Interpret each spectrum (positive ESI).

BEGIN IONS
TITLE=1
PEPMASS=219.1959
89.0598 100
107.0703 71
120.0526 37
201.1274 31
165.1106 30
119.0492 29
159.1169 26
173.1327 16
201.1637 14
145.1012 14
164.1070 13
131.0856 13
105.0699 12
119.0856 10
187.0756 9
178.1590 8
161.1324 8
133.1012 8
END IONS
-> Fragments with one fitting formula: 107.0703 C4H11O3+, 89.0598 C4H9O2+. Eluted at 9.5 min.

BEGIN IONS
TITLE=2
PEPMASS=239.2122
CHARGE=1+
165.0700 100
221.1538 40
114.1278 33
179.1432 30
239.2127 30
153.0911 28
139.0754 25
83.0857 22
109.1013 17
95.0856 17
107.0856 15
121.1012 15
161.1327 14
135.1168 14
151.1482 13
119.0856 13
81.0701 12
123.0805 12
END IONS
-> Best ion formula, uncertain: C14H27N2O+. This ion alone may not settle the call. Eluted at 9.5 min.
Fragment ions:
  m/z 239.2127 C14H27N2O+ precursor
  m/z 179.1432 C12H19O+
  m/z 161.1327 C12H17+
  m/z 151.1482 C11H19+
  m/z 135.1168 C10H15+
  m/z 123.0805 C8H11O+
  m/z 121.1012 C9H13+
  m/z 119.0856 C9H11+
  m/z 114.1278 C7H16N+
  m/z 109.1013 C8H13+
  m/z 107.0856 C8H11+
  m/z 95.0856 C7H11+
  m/z 83.0857 C6H11+
  m/z 81.0701 C6H9+

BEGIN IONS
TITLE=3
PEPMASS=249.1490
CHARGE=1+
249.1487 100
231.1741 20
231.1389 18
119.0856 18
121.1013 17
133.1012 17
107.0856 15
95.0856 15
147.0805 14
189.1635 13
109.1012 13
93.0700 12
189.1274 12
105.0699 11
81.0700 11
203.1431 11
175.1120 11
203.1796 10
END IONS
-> Composition C15H21O3+; not identified further. Eluted at 9.6 min.
Fragment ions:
  m/z 249.1487 C15H21O3+ precursor
  m/z 231.1389 C15H19O2+
  m/z 203.1431 C14H19O+
  m/z 189.1274 C13H17O+
  m/z 175.1120 C12H15O+
  m/z 147.0805 C10H11O+
  m/z 133.1012 C10H13+
  m/z 121.1013 C9H13+
  m/z 119.0856 C9H11+
  m/z 109.1012 C8H13+
  m/z 107.0856 C8H11+
  m/z 105.0699 C8H9+
  m/z 95.0856 C7H11+
  m/z 93.0700 C7H9+
  m/z 81.0700 C6H9+

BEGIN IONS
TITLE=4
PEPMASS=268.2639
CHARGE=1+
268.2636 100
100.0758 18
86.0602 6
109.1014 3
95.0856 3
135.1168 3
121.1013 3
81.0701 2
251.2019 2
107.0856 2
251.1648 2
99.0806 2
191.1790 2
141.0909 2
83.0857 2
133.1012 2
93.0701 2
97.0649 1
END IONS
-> C17H34NO+; most likely C17H33NO as [M+H]+. No structure assigned. Eluted at 9.6 min.
Fragment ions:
  m/z 268.2636 C17H34NO+ precursor
  m/z 191.1790 C14H23+
  m/z 135.1168 C10H15+
  m/z 133.1012 C10H13+
  m/z 121.1013 C9H13+
  m/z 109.1014 C8H13+
  m/z 107.0856 C8H11+
  m/z 100.0758 C5H10NO+
  m/z 99.0806 C6H11O+
  m/z 97.0649 C6H9O+
  m/z 95.0856 C7H11+
  m/z 93.0701 C7H9+
  m/z 86.0602 C4H8NO+
  m/z 83.0857 C6H11+
  m/z 81.0701 C6H9+

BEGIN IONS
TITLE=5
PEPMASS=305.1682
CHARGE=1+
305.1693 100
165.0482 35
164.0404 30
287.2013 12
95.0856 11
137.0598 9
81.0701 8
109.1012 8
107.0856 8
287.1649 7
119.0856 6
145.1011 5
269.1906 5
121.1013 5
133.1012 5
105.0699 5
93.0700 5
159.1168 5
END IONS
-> Precursor loses HCl to 269.1906. Fragments with one fitting formula: 159.1168 C12H15+, 145.1011 C11H13+, 133.1012 C10H13+, 121.1013 C9H13+, 119.0856 C9H11+, 109.1012 C8H13+, 107.0856 C8H11+, 105.0699 C8H9+, 95.0856 C7H11+, 93.0700 C7H9+, 81.0701 C6H9+. Eluted at 9.8 min.

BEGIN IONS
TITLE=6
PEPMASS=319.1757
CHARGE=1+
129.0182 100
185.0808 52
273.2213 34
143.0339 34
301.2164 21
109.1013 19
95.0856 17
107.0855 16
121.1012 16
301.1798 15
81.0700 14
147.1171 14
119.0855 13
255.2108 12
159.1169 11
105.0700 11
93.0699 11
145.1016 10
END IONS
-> C15H27O7+; most likely C15H26O7 as [M+H]+. No structure assigned. Eluted at 9.8 min.
Fragment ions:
  m/z 185.0808 C9H13O4+
  m/z 159.1169 C12H15+
  m/z 147.1171 C11H15+
  m/z 145.1016 C11H13+
  m/z 143.0339 C6H7O4+
  m/z 129.0182 C5H5O4+
  m/z 121.1012 C9H13+
  m/z 119.0855 C9H11+
  m/z 109.1013 C8H13+
  m/z 107.0855 C8H11+
  m/z 105.0700 C8H9+
  m/z 95.0856 C7H11+
  m/z 93.0699 C7H9+
  m/z 81.0700 C6H9+

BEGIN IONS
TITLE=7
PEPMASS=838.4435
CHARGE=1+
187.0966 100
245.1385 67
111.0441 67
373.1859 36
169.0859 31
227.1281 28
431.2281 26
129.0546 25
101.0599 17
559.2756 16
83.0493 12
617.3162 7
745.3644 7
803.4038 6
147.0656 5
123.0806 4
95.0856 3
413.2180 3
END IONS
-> C39H68NO18+; most likely C39H64O18 as [M+NH4]+. No structure assigned. Eluted at 9.8 min.
Fragment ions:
  m/z 745.3644 C36H57O16+
  m/z 617.3162 C30H49O13+
  m/z 559.2756 C27H43O12+
  m/z 431.2281 C21H35O9+
  m/z 373.1859 C18H29O8+
  m/z 245.1385 C12H21O5+
  m/z 227.1281 C12H19O4+
  m/z 187.0966 C9H15O4+
  m/z 169.0859 C9H13O3+
  m/z 147.0656 C6H11O4+
  m/z 129.0546 C6H9O3+
  m/z 111.0441 C6H7O2+
  m/z 101.0599 C5H9O2+
  m/z 83.0493 C5H7O+

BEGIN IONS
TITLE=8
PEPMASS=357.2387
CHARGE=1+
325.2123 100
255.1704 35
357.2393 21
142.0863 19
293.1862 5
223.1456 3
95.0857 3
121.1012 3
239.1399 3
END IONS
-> C18H33N2O5+; most likely C18H32N2O5 as [M+H]+. No structure assigned. Eluted at 9.8 min.
Fragment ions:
  m/z 357.2393 C18H33N2O5+ precursor
  m/z 325.2123 C17H29N2O4+
  m/z 293.1862 C16H25N2O3+
  m/z 255.1704 C13H23N2O3+
  m/z 142.0863 C7H12NO2+

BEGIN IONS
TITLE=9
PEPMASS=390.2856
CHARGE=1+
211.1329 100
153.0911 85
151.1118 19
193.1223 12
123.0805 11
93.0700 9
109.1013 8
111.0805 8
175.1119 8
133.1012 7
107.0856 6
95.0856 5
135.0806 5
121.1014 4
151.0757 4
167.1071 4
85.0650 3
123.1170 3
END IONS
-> C20H40NO6+; most likely C20H36O6 as [M+NH4]+. No structure assigned. Eluted at 9.8 min.
Fragment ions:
  m/z 211.1329 C12H19O3+
  m/z 193.1223 C12H17O2+
  m/z 175.1119 C12H15O+
  m/z 153.0911 C9H13O2+
  m/z 151.1118 C10H15O+
  m/z 135.0806 C9H11O+
  m/z 133.1012 C10H13+
  m/z 123.0805 C8H11O+
  m/z 111.0805 C7H11O+
  m/z 109.1013 C8H13+
  m/z 107.0856 C8H11+
  m/z 95.0856 C7H11+
  m/z 93.0700 C7H9+

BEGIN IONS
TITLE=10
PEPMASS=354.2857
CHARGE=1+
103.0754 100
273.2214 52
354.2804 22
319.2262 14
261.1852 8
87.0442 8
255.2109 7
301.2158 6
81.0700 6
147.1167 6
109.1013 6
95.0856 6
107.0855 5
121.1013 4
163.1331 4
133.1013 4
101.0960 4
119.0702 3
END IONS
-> C17H40NO6+; most likely C17H36O6 as [M+NH4]+. No structure assigned. A better scan would help confirm this. Eluted at 9.9 min.
Fragment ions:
  m/z 163.1331 C8H19O3+
  m/z 147.1167 C11H15+
  m/z 121.1013 C9H13+
  m/z 109.1013 C8H13+
  m/z 107.0855 C8H11+
  m/z 103.0754 C5H11O2+
  m/z 95.0856 C7H11+
  m/z 87.0442 C4H7O2+
  m/z 81.0700 C6H9+
Ranked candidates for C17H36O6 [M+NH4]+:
  CCCCOCCOCCOCOCCOCCOCCCC, p=0.39
  CC(C)COCCOCCOCOCCOCCOCC(C)C, p=0.10
  not listed, p=0.51

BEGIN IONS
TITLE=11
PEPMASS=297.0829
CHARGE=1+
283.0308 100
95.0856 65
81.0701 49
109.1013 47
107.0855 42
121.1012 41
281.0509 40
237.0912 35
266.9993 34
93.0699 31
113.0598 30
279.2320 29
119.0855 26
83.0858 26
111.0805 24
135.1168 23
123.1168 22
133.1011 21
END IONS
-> Fragments with one fitting formula: 133.1011 C10H13+, 119.0855 C9H11+, 113.0598 C6H9O2+, 111.0805 C7H11O+, 107.0855 C8H11+, 95.0856 C7H11+, 93.0699 C7H9+, 83.0858 C6H11+, 81.0701 C6H9+. Eluted at 10.0 min.

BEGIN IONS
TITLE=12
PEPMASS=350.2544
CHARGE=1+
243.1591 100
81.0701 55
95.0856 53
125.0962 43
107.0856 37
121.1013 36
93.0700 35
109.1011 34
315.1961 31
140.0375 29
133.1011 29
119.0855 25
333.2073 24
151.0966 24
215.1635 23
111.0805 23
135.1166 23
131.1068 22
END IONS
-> Composition C17H36NO6+; not identified further. Eluted at 10.0 min.
Fragment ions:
  m/z 215.1635 C12H23O3+
  m/z 151.0966 C6H15O4+
  m/z 135.1166 C10H15+
  m/z 133.1011 C10H13+
  m/z 131.1068 C7H15O2+
  m/z 125.0962 C8H13O+
  m/z 121.1013 C9H13+
  m/z 119.0855 C9H11+
  m/z 111.0805 C7H11O+
  m/z 109.1011 C8H13+
  m/z 107.0856 C8H11+
  m/z 95.0856 C7H11+
  m/z 93.0700 C7H9+
  m/z 81.0701 C6H9+

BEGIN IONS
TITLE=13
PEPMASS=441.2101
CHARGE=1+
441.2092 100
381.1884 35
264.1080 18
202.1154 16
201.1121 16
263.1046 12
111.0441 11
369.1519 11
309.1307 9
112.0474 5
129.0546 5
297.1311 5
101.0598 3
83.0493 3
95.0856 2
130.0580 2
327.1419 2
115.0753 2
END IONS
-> Tentatively CCCCOC(=O)COC(=O)CC(O)(CC(=O)OCCCC)C(=O)OCCCC or a related isomer (C20H34O9, [M+Na]+). Class: Carboxylic acids and derivatives. This ion alone may not settle the call. Eluted at 10.0 min.
Fragment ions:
  m/z 441.2092 C20H34NaO9+ precursor
  m/z 381.1884 C18H30NaO7+
  m/z 369.1519 C16H26NaO8+
  m/z 327.1419 C14H24NaO7+
  m/z 309.1307 C14H22NaO6+
  m/z 297.1311 C13H22NaO6+
  m/z 201.1121 C10H17O4+
  m/z 129.0546 C6H9O3+
  m/z 115.0753 C6H11O2+
  m/z 111.0441 C6H7O2+
  m/z 101.0598 C5H9O2+
  m/z 95.0856 C7H11+
  m/z 83.0493 C5H7O+

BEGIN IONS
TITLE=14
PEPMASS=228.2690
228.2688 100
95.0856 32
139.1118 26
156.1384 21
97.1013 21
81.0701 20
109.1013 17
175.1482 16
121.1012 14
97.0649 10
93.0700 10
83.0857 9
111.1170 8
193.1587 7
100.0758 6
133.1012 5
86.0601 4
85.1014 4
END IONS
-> Best ion formula, uncertain: C15H34N+. Eluted at 10.0 min.

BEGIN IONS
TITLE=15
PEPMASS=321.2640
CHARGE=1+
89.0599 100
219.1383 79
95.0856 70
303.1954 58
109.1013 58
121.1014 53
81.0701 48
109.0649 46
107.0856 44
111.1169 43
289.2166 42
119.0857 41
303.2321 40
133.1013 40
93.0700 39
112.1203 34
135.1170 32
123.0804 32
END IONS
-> C17H37O5+; most likely C17H36O5 as [M+H]+. No structure assigned. Class: Organooxygen compounds. A better scan would help confirm this. Eluted at 10.1 min.
Fragment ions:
  m/z 135.1170 C10H15+
  m/z 133.1013 C10H13+
  m/z 123.0804 C8H11O+
  m/z 121.1014 C9H13+
  m/z 119.0857 C9H11+
  m/z 111.1169 C8H15+
  m/z 109.1013 C8H13+
  m/z 109.0649 C7H9O+
  m/z 107.0856 C8H11+
  m/z 95.0856 C7H11+
  m/z 93.0700 C7H9+
  m/z 81.0701 C6H9+
Ranked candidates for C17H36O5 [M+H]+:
  2-[2-[2-(2-nonoxyethoxy)ethoxy]ethoxy]ethanol, CCCCCCCCCOCCOCCOCCOCCO, p=0.44
  2-[2-[2-[2-(7-methyloctoxy)ethoxy]ethoxy]ethoxy]ethanol, CC(C)CCCCCCOCCOCCOCCOCCO, p=0.04
  2-[2-[2-[2-(2-methyloctoxy)ethoxy]ethoxy]ethoxy]ethanol, CCCCCCC(C)COCCOCCOCCOCCO, p=0.03
  2-[2-[2-[2-(3-methyloctoxy)ethoxy]ethoxy]ethoxy]ethanol, CCCCCC(C)CCOCCOCCOCCOCCO, p=0.03
  2-[2-[2-[2-(6-methyloctoxy)ethoxy]ethoxy]ethoxy]ethanol, CCC(C)CCCCCOCCOCCOCCOCCO, p=0.03
  not listed, p=0.43

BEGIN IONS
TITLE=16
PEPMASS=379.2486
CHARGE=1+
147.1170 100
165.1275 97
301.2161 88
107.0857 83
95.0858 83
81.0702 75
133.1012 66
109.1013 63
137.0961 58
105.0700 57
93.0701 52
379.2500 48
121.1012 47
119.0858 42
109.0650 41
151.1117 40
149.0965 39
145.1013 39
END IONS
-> C22H35O5+; most likely C22H34O5 as [M+H]+. No structure assigned. Eluted at 10.1 min.
Fragment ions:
  m/z 379.2500 C22H35O5+ precursor
  m/z 301.2161 C20H29O2+
  m/z 165.1275 C11H17O+
  m/z 151.1117 C10H15O+
  m/z 149.0965 C10H13O+
  m/z 147.1170 C11H15+
  m/z 145.1013 C11H13+
  m/z 137.0961 C9H13O+
  m/z 133.1012 C10H13+
  m/z 121.1012 C9H13+
  m/z 119.0858 C9H11+
  m/z 109.1013 C8H13+
  m/z 109.0650 C7H9O+
  m/z 107.0857 C8H11+
  m/z 105.0700 C8H9+
  m/z 95.0858 C7H11+
  m/z 93.0701 C7H9+
  m/z 81.0702 C6H9+

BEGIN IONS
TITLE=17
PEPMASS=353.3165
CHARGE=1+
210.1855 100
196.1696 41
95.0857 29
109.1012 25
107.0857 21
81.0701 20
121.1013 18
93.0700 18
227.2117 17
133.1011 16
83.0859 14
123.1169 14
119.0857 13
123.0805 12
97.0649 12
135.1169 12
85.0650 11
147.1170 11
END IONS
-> Ranked ion formulas (unconfirmed): C21H41N2O2+, score 0.72. Assuming C21H41N2O2+: fragments: 227.2117 C13H27N2O+, 210.1855 C13H24NO+, 196.1696 C12H22NO+, 147.1170 C11H15+, 135.1169 C10H15+, 133.1011 C10H13+, 123.1169 C9H15+, 123.0805 C8H11O+, 121.1013 C9H13+, 119.0857 C9H11+, 109.1012 C8H13+, 107.0857 C8H11+, 97.0649 C6H9O+, 95.0857 C7H11+, 93.0700 C7H9+, 85.0650 C5H9O+, 83.0859 C6H11+, 81.0701 C6H9+. Eluted at 10.1 min.

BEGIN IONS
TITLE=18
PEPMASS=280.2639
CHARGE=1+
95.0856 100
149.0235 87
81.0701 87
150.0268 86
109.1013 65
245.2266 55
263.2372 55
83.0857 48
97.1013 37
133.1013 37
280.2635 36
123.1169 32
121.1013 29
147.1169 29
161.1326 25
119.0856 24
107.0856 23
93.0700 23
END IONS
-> Tentatively the lipid FA 18:2 amide (C18H33NO, [M+H]+). Eluted at 10.1 min.
Fragment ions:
  m/z 280.2635 C18H34NO+ precursor
  m/z 263.2372 C18H31O+
  m/z 245.2266 C18H29+
  m/z 147.1169 C11H15+
  m/z 133.1013 C10H13+
  m/z 123.1169 C9H15+
  m/z 121.1013 C9H13+
  m/z 119.0856 C9H11+
  m/z 109.1013 C8H13+
  m/z 107.0856 C8H11+
  m/z 97.1013 C7H13+
  m/z 95.0856 C7H11+
  m/z 93.0700 C7H9+
  m/z 83.0857 C6H11+
  m/z 81.0701 C6H9+

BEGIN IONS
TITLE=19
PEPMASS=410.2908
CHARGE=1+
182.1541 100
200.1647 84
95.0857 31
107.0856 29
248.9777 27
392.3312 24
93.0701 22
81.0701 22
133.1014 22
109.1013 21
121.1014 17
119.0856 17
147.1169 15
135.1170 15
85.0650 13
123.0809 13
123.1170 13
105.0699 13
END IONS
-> Best ion formula, uncertain: C23H40NO5+. Eluted at 10.2 min.
Fragment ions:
  m/z 200.1647 C11H22NO2+
  m/z 182.1541 C11H20NO+
  m/z 147.1169 C11H15+
  m/z 135.1170 C10H15+
  m/z 133.1014 C10H13+
  m/z 123.1170 C9H15+
  m/z 123.0809 C8H11O+
  m/z 121.1014 C9H13+
  m/z 119.0856 C9H11+
  m/z 109.1013 C8H13+
  m/z 107.0856 C8H11+
  m/z 105.0699 C8H9+
  m/z 95.0857 C7H11+
  m/z 93.0701 C7H9+
  m/z 85.0650 C5H9O+
  m/z 81.0701 C6H9+

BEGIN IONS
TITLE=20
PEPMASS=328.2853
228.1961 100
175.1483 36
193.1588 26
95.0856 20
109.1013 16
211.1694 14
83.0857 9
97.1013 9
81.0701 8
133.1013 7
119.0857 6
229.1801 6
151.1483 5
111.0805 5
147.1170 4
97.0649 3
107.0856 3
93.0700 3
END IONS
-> Composition C19H38NO3+; not identified further. A better scan would help confirm this. Eluted at 10.3 min.
Fragment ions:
  m/z 229.1801 C13H25O3+
  m/z 228.1961 C13H26NO2+
  m/z 211.1694 C13H23O2+
  m/z 175.1483 C13H19+
  m/z 151.1483 C11H19+
  m/z 147.1170 C11H15+
  m/z 133.1013 C10H13+
  m/z 119.0857 C9H11+
  m/z 111.0805 C7H11O+
  m/z 109.1013 C8H13+
  m/z 97.1013 C7H13+
  m/z 95.0856 C7H11+
  m/z 83.0857 C6H11+
  m/z 81.0701 C6H9+

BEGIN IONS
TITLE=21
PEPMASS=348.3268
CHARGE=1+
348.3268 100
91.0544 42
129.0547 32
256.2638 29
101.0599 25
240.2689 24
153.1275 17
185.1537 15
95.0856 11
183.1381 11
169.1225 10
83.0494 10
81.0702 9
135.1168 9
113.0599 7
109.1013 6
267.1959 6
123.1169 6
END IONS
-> Best ion formula, uncertain: C23H42NO+. Eluted at 10.3 min.
Fragment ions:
  m/z 348.3268 C23H42NO+ precursor
  m/z 256.2638 C16H34NO+
  m/z 240.2689 C16H34N+
  m/z 153.1275 C10H17O+
  m/z 135.1168 C10H15+
  m/z 123.1169 C9H15+
  m/z 109.1013 C8H13+
  m/z 95.0856 C7H11+
  m/z 91.0544 C7H7+
  m/z 83.0494 C5H7O+
  m/z 81.0702 C6H9+

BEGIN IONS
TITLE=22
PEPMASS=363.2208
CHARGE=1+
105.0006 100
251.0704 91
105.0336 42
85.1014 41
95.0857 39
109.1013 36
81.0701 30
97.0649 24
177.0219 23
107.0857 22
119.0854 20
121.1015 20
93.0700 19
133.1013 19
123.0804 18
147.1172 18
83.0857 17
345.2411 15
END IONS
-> Fragments with one fitting formula: 147.1172 C11H15+, 133.1013 C10H13+, 123.0804 C8H11O+, 121.1015 C9H13+, 119.0854 C9H11+, 109.1013 C8H13+, 107.0857 C8H11+, 97.0649 C6H9O+, 95.0857 C7H11+, 93.0700 C7H9+, 85.1014 C6H13+, 83.0857 C6H11+, 81.0701 C6H9+. Eluted at 10.5 min.

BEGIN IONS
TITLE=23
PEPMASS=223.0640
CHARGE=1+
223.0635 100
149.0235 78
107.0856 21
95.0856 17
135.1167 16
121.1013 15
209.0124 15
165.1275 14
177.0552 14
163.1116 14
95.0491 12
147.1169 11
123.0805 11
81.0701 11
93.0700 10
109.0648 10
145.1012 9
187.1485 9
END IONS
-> Fragments with one fitting formula: 109.0648 C7H9O+, 107.0856 C8H11+, 95.0856 C7H11+, 95.0491 C6H7O+, 93.0700 C7H9+, 81.0701 C6H9+. Eluted at 10.5 min.

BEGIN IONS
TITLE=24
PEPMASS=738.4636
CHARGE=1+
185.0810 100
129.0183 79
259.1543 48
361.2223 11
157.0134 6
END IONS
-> [2M+NH4]+ of C18H32O7; best candidate, uncertain: Tributyl citrate, CCCCOC(=O)CC(O)(CC(=O)OCCCC)C(=O)OCCCC. Class: Carboxylic acids and derivatives. This ion alone may not settle the call. Eluted at 10.6 min.
Fragment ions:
  m/z 361.2223 C18H33O7+
  m/z 259.1543 C13H23O5+
  m/z 185.0810 C9H13O4+
  m/z 157.0134 C6H5O5+
  m/z 129.0183 C5H5O4+

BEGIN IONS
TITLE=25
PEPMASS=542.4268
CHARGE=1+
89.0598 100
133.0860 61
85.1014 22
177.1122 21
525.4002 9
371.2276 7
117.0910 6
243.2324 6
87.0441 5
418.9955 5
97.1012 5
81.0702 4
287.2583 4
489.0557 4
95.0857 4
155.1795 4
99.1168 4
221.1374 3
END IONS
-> Tentatively CCCCCCCCCCCOCCOCCOCCOCCOCCOCCOCCOCCO or a related isomer (C27H56O9, [M+NH4]+). Class: Organooxygen compounds. Eluted at 10.6 min.
Fragment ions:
  m/z 525.4002 C27H57O9+
  m/z 371.2276 C16H35O9+
  m/z 287.2583 C17H35O3+
  m/z 243.2324 C15H31O2+
  m/z 177.1122 C8H17O4+
  m/z 133.0860 C6H13O3+
  m/z 117.0910 C6H13O2+
  m/z 97.1012 C7H13+
  m/z 89.0598 C4H9O2+
  m/z 87.0441 C4H7O2+
  m/z 85.1014 C6H13+
  m/z 81.0702 C6H9+
Ranked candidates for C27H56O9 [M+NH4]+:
  CCCCCCCCCCCOCCOCCOCCOCCOCCOCCOCCOCCO, p=0.51
  not listed, p=0.49

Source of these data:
Source given for the study: environmental samples
MS platform: Q Exactive
Study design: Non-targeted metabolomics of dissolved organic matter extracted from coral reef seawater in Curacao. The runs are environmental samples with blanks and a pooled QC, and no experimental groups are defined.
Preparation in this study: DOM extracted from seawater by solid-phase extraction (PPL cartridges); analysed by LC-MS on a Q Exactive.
This injection: method: Q Exactive LC-MS; material: coral reef seawater dissolved organic matter; extract: solid-phase extraction (PPL); setting: coral reef
Dataset: DOM - Curacao Coral Reef
Accession: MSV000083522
